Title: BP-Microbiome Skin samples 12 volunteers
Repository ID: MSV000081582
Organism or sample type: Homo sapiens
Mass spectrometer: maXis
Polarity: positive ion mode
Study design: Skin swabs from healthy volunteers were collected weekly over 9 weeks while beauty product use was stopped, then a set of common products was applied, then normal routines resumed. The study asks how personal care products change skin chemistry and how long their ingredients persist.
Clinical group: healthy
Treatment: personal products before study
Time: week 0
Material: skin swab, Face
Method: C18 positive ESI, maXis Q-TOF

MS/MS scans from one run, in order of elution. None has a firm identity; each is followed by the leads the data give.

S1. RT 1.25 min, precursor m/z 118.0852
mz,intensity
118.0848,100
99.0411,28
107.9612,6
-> Composition C5H12NO2+; not identified further. A better scan would help confirm this.

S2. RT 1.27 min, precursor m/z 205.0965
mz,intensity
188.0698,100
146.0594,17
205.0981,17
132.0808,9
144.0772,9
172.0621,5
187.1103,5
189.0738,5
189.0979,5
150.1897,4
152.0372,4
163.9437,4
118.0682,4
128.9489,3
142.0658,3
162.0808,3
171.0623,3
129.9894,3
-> Neutral losses: NH3 to 188.0698. [M+H]+ of C11H12N2O2, probably Tryptophan, NC(Cc1c[nH]c2ccccc12)C(=O)O. Likely class: Indoles and derivatives. A better scan would help confirm this.
Structure candidates for C11H12N2O2 [M+H]+, most likely first: Tryptophan, NC(Cc1c[nH]c2ccccc12)C(=O)O 0.87 | other 0.13

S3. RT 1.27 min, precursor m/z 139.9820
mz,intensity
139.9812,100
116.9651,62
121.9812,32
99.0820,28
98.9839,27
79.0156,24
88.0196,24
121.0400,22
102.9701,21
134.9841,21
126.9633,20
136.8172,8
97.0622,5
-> Reads as inorganic or metal-containing ion. A better scan would help confirm this.

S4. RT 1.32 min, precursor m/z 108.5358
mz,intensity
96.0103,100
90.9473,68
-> Reads as inorganic or metal-containing ion. A better scan would help confirm this.

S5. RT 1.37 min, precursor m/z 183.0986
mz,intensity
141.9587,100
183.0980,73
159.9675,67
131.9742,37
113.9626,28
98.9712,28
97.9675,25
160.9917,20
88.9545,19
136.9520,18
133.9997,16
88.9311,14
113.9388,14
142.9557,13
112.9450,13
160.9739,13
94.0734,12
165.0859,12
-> Reads as inorganic or metal-containing ion. A better scan would help confirm this.

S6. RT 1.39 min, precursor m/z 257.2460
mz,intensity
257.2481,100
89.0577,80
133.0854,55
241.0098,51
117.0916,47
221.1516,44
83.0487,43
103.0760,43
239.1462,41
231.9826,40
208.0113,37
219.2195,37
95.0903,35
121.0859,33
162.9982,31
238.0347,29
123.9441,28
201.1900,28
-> Tentative composition C16H33O2+. A better scan would help confirm this. Much of the strong signal is not assigned to this ion.

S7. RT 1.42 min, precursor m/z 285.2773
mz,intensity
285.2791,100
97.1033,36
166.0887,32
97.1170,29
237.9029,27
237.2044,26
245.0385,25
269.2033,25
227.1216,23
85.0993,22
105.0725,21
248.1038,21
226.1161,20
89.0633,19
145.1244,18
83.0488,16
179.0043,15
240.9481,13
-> Tentative composition C18H37O2+. A better scan would help confirm this. Much of the strong signal is not assigned to this ion.

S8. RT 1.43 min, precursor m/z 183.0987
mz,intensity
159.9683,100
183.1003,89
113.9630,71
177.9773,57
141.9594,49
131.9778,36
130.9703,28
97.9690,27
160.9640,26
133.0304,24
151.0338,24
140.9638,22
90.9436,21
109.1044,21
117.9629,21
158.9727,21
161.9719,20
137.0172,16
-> Reads as inorganic or metal-containing ion. A better scan would help confirm this.

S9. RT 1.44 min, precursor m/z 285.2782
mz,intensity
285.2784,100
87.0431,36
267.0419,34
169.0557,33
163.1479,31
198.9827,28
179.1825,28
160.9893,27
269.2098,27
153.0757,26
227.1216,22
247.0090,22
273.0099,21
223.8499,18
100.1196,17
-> Tentative composition C18H37O2+. A better scan would help confirm this. Much of the strong signal is not assigned to this ion.

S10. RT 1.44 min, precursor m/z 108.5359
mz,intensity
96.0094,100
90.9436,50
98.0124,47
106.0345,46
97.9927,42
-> Reads as inorganic or metal-containing ion. A better scan would help confirm this.

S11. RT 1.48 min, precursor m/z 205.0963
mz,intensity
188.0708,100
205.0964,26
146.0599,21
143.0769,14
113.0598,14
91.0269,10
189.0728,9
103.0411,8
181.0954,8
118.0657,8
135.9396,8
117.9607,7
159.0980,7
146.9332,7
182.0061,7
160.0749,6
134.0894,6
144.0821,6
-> Neutral losses: NH3 to 188.0708. Assigned ions: 188.0708 C11H10NO2+, 160.0749 C10H10NO+, 146.0599 C9H8NO+, 118.0657 C8H8N+, 113.0598 C6H9O2+. Ion C11H13N2O2+, likely [M+H]+ of C11H12N2O2; structure open.
Structure candidates for C11H12N2O2 [M+H]+, most likely first: Tryptophan, NC(Cc1c[nH]c2ccccc12)C(=O)O 0.10 | 2-amino-2-(1-methylindol-3-yl)acetic acid, Cn1cc(C(N)C(=O)O)c2ccccc21 0.06 | other 0.84

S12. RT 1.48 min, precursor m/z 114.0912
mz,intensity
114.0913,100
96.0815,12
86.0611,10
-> Neutral losses: H2O to 96.0815. Peaks explained: 96.0815 C6H10N+, 86.0611 C4H8NO+. Ion C6H12NO+, likely [M+H]+ of C6H11NO; structure open.

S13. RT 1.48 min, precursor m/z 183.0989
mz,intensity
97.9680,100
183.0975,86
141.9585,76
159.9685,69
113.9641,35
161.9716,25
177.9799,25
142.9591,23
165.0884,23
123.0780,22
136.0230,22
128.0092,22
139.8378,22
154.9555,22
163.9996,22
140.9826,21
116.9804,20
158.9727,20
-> Reads as inorganic or metal-containing ion. A better scan would help confirm this.

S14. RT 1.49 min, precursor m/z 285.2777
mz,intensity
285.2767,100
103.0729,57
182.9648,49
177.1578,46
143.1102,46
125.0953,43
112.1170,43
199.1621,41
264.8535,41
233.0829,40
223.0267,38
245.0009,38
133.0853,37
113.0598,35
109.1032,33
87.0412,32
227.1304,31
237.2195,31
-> Tentative composition C18H37O2+. A better scan would help confirm this. Much of the strong signal is not assigned to this ion.

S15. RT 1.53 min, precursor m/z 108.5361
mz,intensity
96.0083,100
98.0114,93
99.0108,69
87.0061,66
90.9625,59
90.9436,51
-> Reads as inorganic or metal-containing ion. A better scan would help confirm this.

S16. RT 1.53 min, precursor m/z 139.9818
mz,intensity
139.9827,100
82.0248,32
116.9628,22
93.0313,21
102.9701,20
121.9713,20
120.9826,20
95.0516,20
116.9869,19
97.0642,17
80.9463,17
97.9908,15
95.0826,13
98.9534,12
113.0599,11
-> Reads as inorganic or metal-containing ion. A better scan would help confirm this.

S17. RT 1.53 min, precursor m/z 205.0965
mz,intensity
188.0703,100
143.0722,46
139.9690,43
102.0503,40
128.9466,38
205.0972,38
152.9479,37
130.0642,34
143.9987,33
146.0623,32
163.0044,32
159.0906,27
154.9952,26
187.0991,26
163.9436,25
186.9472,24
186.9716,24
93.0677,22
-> Neutral losses: NH3 to 188.0703, CH2O2 to 159.0906, C2H5NO2 to 130.0642. Peaks explained: 188.0703 C11H10NO2+, 159.0906 C10H11N2+, 130.0642 C9H8N+. Tentative composition C11H13N2O2+. Much of the strong signal is not assigned to this ion.

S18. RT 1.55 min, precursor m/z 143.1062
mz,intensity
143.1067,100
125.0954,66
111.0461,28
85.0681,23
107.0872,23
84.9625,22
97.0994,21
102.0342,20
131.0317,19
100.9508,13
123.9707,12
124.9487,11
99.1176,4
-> Neutral losses: H2O to 125.0954, CH2O2 to 97.0994. Ion C8H15O2+, likely [M+H]+ of C8H14O2; structure open.

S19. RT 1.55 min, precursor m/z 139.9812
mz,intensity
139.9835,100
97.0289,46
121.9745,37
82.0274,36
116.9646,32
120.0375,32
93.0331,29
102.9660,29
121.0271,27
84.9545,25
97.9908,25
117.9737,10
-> Reads as inorganic or metal-containing ion. A better scan would help confirm this.

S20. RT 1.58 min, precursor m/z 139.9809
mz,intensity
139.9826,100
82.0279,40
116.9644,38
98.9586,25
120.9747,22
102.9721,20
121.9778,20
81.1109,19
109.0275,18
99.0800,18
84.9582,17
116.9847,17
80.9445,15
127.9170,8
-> Reads as inorganic or metal-containing ion. A better scan would help confirm this.

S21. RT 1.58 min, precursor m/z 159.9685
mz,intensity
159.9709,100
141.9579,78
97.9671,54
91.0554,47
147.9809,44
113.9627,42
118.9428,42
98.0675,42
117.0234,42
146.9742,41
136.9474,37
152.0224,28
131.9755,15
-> Neutral losses: H2O to 141.9579, CH2O2 to 113.9627. Tentative composition C4H2NO4S+. A better scan would help confirm this.

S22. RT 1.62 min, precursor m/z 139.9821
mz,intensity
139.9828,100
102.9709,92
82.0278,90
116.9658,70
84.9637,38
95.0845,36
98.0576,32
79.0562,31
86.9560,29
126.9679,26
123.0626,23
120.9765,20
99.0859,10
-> Reads as inorganic or metal-containing ion. A better scan would help confirm this.

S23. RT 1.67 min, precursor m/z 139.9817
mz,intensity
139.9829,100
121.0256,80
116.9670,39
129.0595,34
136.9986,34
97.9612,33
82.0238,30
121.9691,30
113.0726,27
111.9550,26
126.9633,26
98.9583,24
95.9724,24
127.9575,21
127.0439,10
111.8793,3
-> Reads as inorganic or metal-containing ion. A better scan would help confirm this.

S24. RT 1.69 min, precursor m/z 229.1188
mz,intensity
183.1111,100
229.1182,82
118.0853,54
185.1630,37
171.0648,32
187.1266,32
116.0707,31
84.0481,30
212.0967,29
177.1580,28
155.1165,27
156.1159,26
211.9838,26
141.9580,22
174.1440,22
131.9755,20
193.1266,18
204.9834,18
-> Fragment formulas: 183.1111 C9H15N2O2+, 171.0648 C8H11O4+, 118.0853 C5H12NO2+. Ion C10H17N2O4+, likely [M+H]+ of C10H16N2O4; structure open.

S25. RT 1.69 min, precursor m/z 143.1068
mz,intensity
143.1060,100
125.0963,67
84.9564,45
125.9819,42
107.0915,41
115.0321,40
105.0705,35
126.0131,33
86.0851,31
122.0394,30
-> Neutral losses: H2O to 125.0963. Ion C8H15O2+, likely [M+H]+ of C8H14O2; structure open.
